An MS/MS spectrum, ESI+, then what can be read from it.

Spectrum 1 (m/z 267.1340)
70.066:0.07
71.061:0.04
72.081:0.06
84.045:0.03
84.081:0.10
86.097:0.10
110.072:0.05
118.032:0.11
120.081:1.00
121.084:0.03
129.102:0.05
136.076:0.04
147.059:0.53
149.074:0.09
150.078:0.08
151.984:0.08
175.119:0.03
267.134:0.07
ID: Likely H-Thr-Phe-OH, CC(O)C(N)C(=O)NC(Cc1ccccc1)C(=O)O or a close isomer (C13H18N2O4, [M+H]+). A better scan would help confirm this. tR 0.5 min.
Fragment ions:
70.066 = C4H8N+
72.081 = C4H10N+
84.081 = C5H10N+
86.097 = C5H12N+
120.081 = C8H10N+
129.102 = C6H13N2O+
267.134 = C13H19N2O4+ (precursor)
Candidates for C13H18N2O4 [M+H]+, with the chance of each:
H-Thr-Phe-OH, CC(O)C(N)C(=O)NC(Cc1ccccc1)C(=O)O (0.90)
not listed (0.10)

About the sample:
Organism or sample type: Mus musculus
MS platform: Q Exactive
Extract: methanol-water (1:1)
Method: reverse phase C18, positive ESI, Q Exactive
Title: ABX 3D Mouse Plates 1-16
